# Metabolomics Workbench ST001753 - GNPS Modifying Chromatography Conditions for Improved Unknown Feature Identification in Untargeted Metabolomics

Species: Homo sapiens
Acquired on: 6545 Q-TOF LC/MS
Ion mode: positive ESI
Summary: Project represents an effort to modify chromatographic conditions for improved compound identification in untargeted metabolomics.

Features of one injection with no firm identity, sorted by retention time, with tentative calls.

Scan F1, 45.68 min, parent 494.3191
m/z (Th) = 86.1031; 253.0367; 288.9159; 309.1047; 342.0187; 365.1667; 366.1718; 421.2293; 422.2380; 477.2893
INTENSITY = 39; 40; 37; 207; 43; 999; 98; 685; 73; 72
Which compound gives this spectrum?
No formula scored well. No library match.

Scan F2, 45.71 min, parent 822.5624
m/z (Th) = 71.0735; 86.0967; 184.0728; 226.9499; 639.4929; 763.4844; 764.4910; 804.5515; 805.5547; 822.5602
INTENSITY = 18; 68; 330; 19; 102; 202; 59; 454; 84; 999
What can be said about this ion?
Probably PC 38:6;O, C46H80NO9P, as [M+H]+.
Peak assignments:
86.0967 C5H12N+
184.0728 C5H15NO4P+
763.4844 C43H72O9P+ loss of C3H9N
764.4910 C42H71NO9P+ loss of C4H10
804.5515 C46H79NO8P+ loss of H2O
822.5602 C46H81NO9P+ (precursor)

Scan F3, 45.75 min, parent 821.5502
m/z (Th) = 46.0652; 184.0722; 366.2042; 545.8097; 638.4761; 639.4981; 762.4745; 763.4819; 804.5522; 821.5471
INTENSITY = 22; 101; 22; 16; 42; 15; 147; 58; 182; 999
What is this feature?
Ion formula probably C44H80NNaO9P+. Class: Glycerophospholipids. What was isolated is the M+1 isotope of that ion.

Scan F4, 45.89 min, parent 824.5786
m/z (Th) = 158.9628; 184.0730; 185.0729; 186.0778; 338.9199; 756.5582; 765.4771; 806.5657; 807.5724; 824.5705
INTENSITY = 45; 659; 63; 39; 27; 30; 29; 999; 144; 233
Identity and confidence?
Probably PC 38:5;O, C46H82NO9P, as [M+H]+.
Peak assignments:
184.0730 C5H15NO4P+
806.5657 C46H81NO8P+ loss of H2O
824.5705 C46H83NO9P+ (precursor)

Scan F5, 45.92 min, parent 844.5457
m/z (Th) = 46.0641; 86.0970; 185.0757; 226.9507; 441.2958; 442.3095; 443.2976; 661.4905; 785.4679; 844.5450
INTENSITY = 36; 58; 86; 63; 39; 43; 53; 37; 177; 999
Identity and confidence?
Probably PC 38:6;O, C46H80NO9P, as [M+Na]+.
Peak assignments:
46.0641 C2H8N+
86.0970 C5H12N+
785.4679 C43H71NaO9P+ loss of C3H9N
844.5450 C46H80NNaO9P+ (precursor)

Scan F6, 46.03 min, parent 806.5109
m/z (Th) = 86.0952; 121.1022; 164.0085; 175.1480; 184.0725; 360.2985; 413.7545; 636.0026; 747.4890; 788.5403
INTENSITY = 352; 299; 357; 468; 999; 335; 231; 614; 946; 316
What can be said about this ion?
Fragments with one fitting formula: 121.1022 C9H13+, 86.0952 C5H12N+. No formula scored well. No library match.

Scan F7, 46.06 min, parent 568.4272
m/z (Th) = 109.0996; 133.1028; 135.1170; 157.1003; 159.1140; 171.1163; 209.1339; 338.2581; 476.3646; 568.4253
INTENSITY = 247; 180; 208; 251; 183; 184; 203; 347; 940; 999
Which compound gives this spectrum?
Fragments with one fitting formula: 135.1170 C10H15+. No formula scored well. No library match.

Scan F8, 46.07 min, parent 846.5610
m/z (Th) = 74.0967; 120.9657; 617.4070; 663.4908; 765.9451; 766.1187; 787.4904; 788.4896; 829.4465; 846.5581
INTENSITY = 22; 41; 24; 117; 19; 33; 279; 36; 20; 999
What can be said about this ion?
Ion C46H82NNaO9P+, likely [M+Na]+ of C46H82NO9P; structure open. Class: Glycerophospholipids.
Peak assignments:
74.0967 C4H12N+
787.4904 C43H73NaO9P+ loss of C3H9N
846.5581 C46H82NNaO9P+ (precursor)

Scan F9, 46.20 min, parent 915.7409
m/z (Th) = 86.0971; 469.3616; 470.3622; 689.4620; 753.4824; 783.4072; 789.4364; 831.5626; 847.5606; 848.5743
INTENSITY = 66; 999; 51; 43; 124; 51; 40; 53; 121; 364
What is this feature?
Ion formula probably C58H100NaO6+.
Peak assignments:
469.3616 C29H50NaO3+

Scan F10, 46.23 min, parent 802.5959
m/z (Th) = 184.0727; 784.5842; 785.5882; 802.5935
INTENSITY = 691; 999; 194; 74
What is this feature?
Ion C44H85NO9P+, likely [M+H]+ of C44H84NO9P; structure open. Class: Glycerophospholipids.
Peak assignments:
184.0727 C5H15NO4P+
784.5842 C44H83NO8P+ loss of H2O
802.5935 C44H85NO9P+ (precursor)

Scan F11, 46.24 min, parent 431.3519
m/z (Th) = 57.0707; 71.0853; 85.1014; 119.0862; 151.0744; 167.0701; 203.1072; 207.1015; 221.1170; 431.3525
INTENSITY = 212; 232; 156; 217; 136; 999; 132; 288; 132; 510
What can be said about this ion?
Ion C28H47O3+, likely [M+H]+ of C28H46O3; structure open.
Chance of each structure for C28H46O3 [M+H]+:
CC(=CCC1=C(O)C(C)=C(C)C(=O)C1=O)CCCC(C)CCCC(C)CCCC(C)C: 0.25
CC1=C(C)C2=C(CCC(C)(CCCC(C)CCCC(C)CCCC(C)C)O2)C(=O)C1=O: 0.19
2-hexadecyl-2,7,8-trimethyl-3,4-dihydrochromene-5,6-dione, CCCCCCCCCCCCCCCCC1(C)CCC2=C(O1)C(C)=C(C)C(=O)C2=O: 0.03
something else: 0.53
Peak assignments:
57.0707 C4H9+
71.0853 C5H11+
85.1014 C6H13+
119.0862 C9H11+
151.0744 C9H11O2+
167.0701 C9H11O3+
203.1072 C13H15O2+
207.1015 C12H15O3+
221.1170 C13H17O3+
431.3525 C28H47O3+ (precursor)

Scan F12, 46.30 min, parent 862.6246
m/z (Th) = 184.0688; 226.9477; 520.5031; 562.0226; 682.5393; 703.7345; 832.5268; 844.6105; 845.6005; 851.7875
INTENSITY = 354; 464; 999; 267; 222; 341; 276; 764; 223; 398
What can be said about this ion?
Ion formula C46H88NO13+; adduct and structure open.

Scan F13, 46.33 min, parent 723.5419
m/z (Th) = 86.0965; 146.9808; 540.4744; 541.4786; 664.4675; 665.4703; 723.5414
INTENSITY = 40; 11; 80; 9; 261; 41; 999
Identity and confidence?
Tentatively the lipid SM 34:2;O2 (C39H77N2O6P, [M+Na]+).
Peak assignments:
86.0965 C5H12N+
664.4675 C36H68NNaO6P+ loss of C3H9N
723.5414 C39H77N2NaO6P+ (precursor)

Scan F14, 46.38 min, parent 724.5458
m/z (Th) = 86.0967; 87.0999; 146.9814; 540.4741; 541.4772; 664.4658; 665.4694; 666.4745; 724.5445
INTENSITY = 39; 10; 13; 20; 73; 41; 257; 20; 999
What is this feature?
Probably SM 34:2;O2, C39H77N2O6P, as [M+Na]+. What was isolated is the M+1 isotope of that ion.

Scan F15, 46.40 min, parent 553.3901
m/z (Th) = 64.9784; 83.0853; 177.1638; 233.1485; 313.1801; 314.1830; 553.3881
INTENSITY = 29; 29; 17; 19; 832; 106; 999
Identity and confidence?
Ion formula probably C30H58NaO5S+.
Chance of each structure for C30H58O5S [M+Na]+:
Didodecyl 3,3'-sulphinylbispropionate, CCCCCCCCCCCCOC(=O)CC[S+]([O-])CCC(=O)OCCCCCCCCCCCC: 0.37
something else: 0.63
Peak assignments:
313.1801 C15H30NaO3S+
553.3881 C30H58NaO5S+ (precursor)

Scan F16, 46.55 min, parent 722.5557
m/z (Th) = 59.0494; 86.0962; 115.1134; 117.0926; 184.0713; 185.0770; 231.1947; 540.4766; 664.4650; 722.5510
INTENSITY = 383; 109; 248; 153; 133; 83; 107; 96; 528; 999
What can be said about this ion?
Fragments with one fitting formula: 86.0962 C5H12N+, 59.0494 C3H7O+. No formula scored well. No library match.

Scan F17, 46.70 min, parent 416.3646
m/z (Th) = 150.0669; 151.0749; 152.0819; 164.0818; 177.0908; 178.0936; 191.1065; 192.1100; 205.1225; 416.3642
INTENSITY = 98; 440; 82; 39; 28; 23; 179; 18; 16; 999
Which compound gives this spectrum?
Tentative formulas, best first: C26H46N3O+ (score 0.17, explains 86%). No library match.

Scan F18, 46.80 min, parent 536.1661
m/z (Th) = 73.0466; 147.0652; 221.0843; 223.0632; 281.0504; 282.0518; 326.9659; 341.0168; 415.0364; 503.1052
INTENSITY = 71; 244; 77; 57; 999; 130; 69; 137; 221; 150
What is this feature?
Reads as siloxane background ion.

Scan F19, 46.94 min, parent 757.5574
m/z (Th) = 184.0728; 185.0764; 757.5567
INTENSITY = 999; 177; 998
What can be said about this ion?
Probably PC 34:3, C42H78NO8P, as [M+H]+. What was isolated is the M+1 isotope of that ion.

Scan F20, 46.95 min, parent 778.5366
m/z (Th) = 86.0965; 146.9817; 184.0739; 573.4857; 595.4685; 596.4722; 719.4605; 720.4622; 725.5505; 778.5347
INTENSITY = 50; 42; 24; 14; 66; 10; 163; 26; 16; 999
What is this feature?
Probably PC 34:3, C42H78NO8P, as [M+Na]+. This ion alone may not settle the call.
Peak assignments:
86.0965 C5H12N+
146.9817 C2H5NaO4P+
719.4605 C39H69NaO8P+ loss of C3H9N
725.5505 C42H78O7P+ loss of NNaO
778.5347 C42H78NNaO8P+ (precursor)

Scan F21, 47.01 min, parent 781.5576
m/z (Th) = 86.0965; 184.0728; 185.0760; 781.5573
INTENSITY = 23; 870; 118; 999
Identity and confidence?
Probably PC 36:5, C44H78NO8P, as [M+H]+. What was isolated is the M+1 isotope of that ion.

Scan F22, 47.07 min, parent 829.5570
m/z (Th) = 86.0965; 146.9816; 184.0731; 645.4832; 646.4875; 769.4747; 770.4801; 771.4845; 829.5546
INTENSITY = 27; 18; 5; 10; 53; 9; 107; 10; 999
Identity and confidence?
Neutral losses: C3H9N to 770.4801. Fragments with one fitting formula: 86.0965 C5H12N+. No formula scored well. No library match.

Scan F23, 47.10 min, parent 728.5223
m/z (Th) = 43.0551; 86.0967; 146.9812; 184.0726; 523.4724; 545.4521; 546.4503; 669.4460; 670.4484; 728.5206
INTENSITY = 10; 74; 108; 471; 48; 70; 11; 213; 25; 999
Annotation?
Ion formula probably C38H76NNaO8P+. Class: Glycerophospholipids.
Peak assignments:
86.0967 C5H12N+
146.9812 C2H5NaO4P+
669.4460 C35H67NaO8P+ loss of C3H9N
728.5206 C38H76NNaO8P+ (precursor)

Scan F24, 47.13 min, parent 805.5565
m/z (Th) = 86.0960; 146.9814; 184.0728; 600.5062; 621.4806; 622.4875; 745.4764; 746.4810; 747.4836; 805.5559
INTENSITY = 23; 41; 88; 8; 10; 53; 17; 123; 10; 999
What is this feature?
Neutral losses: C3H9N to 746.4810. Fragments with one fitting formula: 86.0960 C5H12N+. No formula scored well. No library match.

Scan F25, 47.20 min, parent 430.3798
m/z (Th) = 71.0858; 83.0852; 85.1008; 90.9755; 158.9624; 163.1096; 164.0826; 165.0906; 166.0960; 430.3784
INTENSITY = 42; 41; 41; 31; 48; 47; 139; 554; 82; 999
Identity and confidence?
Fragments with one fitting formula: 85.1008 C6H13+, 83.0852 C6H11+, 71.0858 C5H11+. Tentative formulas, best first: C27H48N3O+ (score 0.33, explains 74%). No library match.

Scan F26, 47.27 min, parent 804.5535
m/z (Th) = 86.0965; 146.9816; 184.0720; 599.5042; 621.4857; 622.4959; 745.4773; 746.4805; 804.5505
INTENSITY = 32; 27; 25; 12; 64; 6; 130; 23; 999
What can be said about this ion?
Ion C44H80NNaO8P+, likely [M+Na]+ of C44H80NO8P; structure open. Class: Glycerophospholipids.
Peak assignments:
86.0965 C5H12N+
146.9816 C2H5NaO4P+
745.4773 C41H71NaO8P+ loss of C3H9N
804.5505 C44H80NNaO8P+ (precursor)

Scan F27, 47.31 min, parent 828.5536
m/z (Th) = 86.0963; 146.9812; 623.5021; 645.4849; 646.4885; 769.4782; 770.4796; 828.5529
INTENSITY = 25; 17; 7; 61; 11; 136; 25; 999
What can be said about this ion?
Ion C46H80NNaO8P+, likely [M+Na]+ of C46H80NO8P; structure open. Class: Glycerophospholipids.
Peak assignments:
86.0963 C5H12N+
146.9812 C2H5NaO4P+
769.4782 C43H71NaO8P+ loss of C3H9N
828.5529 C46H80NNaO8P+ (precursor)

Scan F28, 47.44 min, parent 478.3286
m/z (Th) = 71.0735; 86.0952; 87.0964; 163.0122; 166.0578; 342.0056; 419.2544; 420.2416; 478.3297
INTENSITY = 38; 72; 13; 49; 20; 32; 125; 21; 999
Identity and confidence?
Tentatively the lipid LPC 16:0 (C24H50NO7P, [M+H-H2O]+).
Peak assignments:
86.0952 C5H12N+
419.2544 C21H40O6P+ loss of C3H9N
478.3297 C24H49NO6P+ (precursor)

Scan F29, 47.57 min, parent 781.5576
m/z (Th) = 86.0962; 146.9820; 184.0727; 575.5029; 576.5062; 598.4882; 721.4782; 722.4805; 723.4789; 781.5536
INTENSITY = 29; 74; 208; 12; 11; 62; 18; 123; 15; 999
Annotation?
Ion formula probably C42H80NNaO8P+. What was isolated is the M+1 isotope of that ion.

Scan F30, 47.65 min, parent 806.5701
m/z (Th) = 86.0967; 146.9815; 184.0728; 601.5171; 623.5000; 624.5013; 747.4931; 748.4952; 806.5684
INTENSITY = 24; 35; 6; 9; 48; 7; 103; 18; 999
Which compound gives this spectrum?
Probably PC 36:3, C44H82NO8P, as [M+Na]+.
Peak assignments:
86.0967 C5H12N+
146.9815 C2H5NaO4P+
747.4931 C41H73NaO8P+ loss of C3H9N
806.5684 C44H82NNaO8P+ (precursor)

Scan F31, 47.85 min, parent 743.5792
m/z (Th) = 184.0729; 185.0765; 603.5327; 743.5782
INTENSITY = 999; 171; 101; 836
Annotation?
Probably PC O-34:3, C42H80NO7P, as [M+H]+. What was isolated is the M+1 isotope of that ion.

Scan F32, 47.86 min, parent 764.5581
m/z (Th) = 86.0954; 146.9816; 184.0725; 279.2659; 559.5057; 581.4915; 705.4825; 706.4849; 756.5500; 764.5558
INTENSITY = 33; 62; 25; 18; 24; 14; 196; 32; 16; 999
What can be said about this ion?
Ion formula probably C42H80NNaO7P+. Class: Glycerophospholipids.
Peak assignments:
86.0954 C5H12N+
146.9816 C2H5NaO4P+
705.4825 C39H71NaO7P+ loss of C3H9N
764.5558 C42H80NNaO7P+ (precursor)

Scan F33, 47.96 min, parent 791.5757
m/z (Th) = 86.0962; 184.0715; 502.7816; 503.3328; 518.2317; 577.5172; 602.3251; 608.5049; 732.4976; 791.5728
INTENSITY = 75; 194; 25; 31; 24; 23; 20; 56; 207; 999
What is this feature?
Neutral losses: C3H9N to 732.4976. Fragments with one fitting formula: 86.0962 C5H12N+. No formula scored well. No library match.

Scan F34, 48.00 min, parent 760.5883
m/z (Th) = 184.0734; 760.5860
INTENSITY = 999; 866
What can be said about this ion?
Ion C42H83NO8P+, likely [M+H]+ of C42H82NO8P; structure open. Class: Glycerophospholipids.
Peak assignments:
184.0734 C5H15NO4P+
760.5860 C42H83NO8P+ (precursor)
